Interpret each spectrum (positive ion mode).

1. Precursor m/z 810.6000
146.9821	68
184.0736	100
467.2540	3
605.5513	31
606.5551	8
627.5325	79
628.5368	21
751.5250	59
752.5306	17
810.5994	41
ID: Ion formula probably C44H86NNaO8P+. This scan alone may not settle the call. Confidence 0.89. RT 1320 s.
Annotated peaks: 146.9821: C2H5NaO4P+; 751.5250: C41H77NaO8P+; 810.5994: C44H86NNaO8P+ (precursor)

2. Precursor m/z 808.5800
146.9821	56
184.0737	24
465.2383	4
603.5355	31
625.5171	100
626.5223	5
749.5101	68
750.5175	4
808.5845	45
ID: Composition C44H84NNaO8P+; not identified further. Class: Glycerophospholipids. Confidence 0.95. RT 1266 s.
Annotated peaks: 146.9821: C2H5NaO4P+; 749.5101: C41H75NaO8P+; 808.5845: C44H84NNaO8P+ (precursor)

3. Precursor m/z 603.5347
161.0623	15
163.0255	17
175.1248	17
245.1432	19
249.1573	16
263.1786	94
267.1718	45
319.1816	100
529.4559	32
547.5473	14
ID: Ion formula probably C39H71O4+. This scan alone may not settle the call. Some main peaks are unassigned, so the spectrum may be mixed. RT 1275 s.

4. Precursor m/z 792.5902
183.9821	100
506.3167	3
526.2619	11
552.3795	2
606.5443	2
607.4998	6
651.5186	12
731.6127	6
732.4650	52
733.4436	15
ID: Ion formula probably C46H83NO7P+. Some main peaks are unassigned, so the spectrum may be mixed. RT 1192 s.

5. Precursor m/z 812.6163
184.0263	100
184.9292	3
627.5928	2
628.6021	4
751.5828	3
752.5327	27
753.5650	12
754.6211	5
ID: Ion formula probably C46H87NO8P+. This scan alone may not settle the call. Some main peaks are unassigned, so the spectrum may be mixed. RT 1315 s.

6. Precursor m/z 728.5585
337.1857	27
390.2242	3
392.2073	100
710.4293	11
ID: Ion formula probably C41H79NO7P+. This scan alone may not settle the call. RT 1329 s.

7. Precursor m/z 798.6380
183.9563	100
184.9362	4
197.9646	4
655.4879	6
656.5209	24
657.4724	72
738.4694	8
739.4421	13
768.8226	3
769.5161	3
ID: A weak lead: PC 38:1, C46H90NO8P, [M+H-H2O]+. This scan alone may not settle the call. Confidence 0.69. RT 1349 s.
Annotated peaks: 657.4724: C36H68NO7P+•

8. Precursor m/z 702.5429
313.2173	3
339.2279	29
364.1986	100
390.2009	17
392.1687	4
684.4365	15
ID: Ion formula probably C39H77NO7P+. This scan alone may not settle the call. RT 1304 s.

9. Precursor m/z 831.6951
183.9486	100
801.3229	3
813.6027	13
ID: Ion formula probably C47H96N2O7P+. This scan alone may not settle the call. Some main peaks are unassigned, so the spectrum may be mixed. RT 1354 s.

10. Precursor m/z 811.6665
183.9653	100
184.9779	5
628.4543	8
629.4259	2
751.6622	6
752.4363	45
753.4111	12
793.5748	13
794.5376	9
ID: Ion formula probably C47H92N2O6P+. This scan alone may not settle the call. RT 1326 s.

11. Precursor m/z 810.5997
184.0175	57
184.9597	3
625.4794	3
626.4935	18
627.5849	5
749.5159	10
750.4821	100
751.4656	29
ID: Ion formula probably C46H85NO8P+. Some main peaks are unassigned, so the spectrum may be mixed. RT 1263 s.

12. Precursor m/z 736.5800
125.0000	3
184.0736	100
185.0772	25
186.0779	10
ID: A weak lead: PC O-32:0;O, C40H82NO8P, [M+H]+. Confidence 0.83. RT 1213 s.
Annotated peaks: 184.0736: C5H15NO4P+

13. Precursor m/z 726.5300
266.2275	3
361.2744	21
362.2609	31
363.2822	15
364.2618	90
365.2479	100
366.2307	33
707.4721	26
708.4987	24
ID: Ion formula probably C41H75NO7P+. The selected precursor is its M+2 isotope peak. Confidence 0.58. RT 1207 s.

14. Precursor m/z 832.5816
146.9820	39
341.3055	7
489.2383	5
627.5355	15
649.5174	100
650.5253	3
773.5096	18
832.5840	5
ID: A weak lead: PC 38:4, C46H84NO8P, [M+Na]+. Confidence 0.50. RT 1238 s.
Annotated peaks: 146.9820: C2H5NaO4P+; 341.3055: C21H41O3+; 489.2383: C25H39NaO6P+; 773.5096: C43H75NaO8P+; 832.5840: C46H84NNaO8P+ (precursor)

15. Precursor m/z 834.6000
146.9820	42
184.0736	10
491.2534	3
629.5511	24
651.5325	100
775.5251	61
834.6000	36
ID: Ion formula probably C46H86NNaO8P+. Class: Glycerophospholipids. Confidence 0.59. RT 1281 s.
Annotated peaks: 146.9820: C2H5NaO4P+; 775.5251: C43H77NaO8P+; 834.6000: C46H86NNaO8P+ (precursor)

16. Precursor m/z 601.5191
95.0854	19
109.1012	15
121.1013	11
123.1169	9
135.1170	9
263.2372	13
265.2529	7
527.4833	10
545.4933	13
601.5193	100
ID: Ion formula probably C39H69O4+. Confidence 0.85. RT 1344 s.
Annotated peaks: 95.0854: C7H11+; 109.1012: C8H13+; 121.1013: C9H13+; 123.1169: C9H15+; 135.1170: C10H15+; 263.2372: C18H31O+; 265.2529: C18H33O+; 527.4833: C36H63O2+; 545.4933: C36H65O3+; 601.5193: C39H69O4+ (precursor)

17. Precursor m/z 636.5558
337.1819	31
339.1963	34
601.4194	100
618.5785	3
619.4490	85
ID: Composition C39H74NO5+; not identified further. This scan alone may not settle the call. Some main peaks are unassigned, so the spectrum may be mixed. RT 1341 s.

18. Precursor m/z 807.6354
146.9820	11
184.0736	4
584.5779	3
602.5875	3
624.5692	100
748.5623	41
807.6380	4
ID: A weak lead: SM 40:2;O2, C45H89N2O6P, [M+Na]+. Confidence 0.51. RT 1347 s.
Annotated peaks: 146.9820: C2H5NaO4P+; 748.5623: C42H80NNaO6P+; 807.6380: C45H89N2NaO6P+ (precursor)

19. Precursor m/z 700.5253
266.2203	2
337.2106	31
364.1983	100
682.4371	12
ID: Ion formula probably C39H75NO7P+. This scan alone may not settle the call. RT 1227 s.

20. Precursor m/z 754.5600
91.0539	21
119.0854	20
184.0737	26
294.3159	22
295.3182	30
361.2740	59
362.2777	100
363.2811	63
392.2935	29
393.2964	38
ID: Low-mass fragments fit 119.0854 C9H11+, 91.0539 C7H7+. Commonly read as 91.0539 (benzyl or tropylium), though other structures fit. RT 1313 s.

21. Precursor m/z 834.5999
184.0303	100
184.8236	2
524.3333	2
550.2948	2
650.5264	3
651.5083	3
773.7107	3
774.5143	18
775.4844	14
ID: Probably PC 40:6, C48H84NO8P, as [M+H]+. Confidence 0.71. RT 1202 s.

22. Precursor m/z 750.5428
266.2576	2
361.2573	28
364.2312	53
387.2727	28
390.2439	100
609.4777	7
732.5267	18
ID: A weak lead: PE 38:4, C43H78NO8P, [M+H-H2O]+. This scan alone may not settle the call. Confidence 0.68. RT 1211 s.
Annotated peaks: 390.2439: C26H32NO2+

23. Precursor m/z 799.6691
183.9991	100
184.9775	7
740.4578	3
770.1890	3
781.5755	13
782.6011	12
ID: Composition C46H92N2O6P+; not identified further. This scan alone may not settle the call. RT 1357 s.

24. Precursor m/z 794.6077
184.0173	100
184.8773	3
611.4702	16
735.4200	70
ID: Ion formula probably C46H85NO7P+. This scan alone may not settle the call. RT 1197 s.

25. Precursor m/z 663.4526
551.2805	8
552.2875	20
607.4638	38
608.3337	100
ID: Composition C42H64O4P+; not identified further. This scan alone may not settle the call. Some main peaks are unassigned, so the spectrum may be mixed. RT 1257 s.

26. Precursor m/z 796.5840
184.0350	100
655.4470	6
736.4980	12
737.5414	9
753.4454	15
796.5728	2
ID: Composition C45H83NO8P+; not identified further. This scan alone may not settle the call. RT 1187 s.

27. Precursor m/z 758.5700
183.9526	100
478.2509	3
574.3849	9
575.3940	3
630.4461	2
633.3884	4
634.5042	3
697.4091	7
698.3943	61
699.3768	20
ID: Ion formula probably C42H81NO8P+. This scan alone may not settle the call. Some main peaks are unassigned, so the spectrum may be mixed. RT 1213 s.

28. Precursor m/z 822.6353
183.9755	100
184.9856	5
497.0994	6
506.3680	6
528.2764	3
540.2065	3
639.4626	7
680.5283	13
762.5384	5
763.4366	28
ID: Ion formula probably C48H89NO7P+. This scan alone may not settle the call. RT 1290 s.

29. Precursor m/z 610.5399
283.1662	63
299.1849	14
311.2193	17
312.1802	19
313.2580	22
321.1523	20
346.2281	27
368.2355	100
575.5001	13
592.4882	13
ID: Ion formula probably C37H72NO5+. RT 1355 s.

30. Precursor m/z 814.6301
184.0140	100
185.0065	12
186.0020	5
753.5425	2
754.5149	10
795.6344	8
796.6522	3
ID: Composition C46H89NO8P+; not identified further. Class: Glycerophospholipids. This scan alone may not settle the call. Confidence 0.92. RT 1327 s.

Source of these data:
Organism or sample type: Homo sapiens
Mass spectrometer: LTQ Velos ETD
Sample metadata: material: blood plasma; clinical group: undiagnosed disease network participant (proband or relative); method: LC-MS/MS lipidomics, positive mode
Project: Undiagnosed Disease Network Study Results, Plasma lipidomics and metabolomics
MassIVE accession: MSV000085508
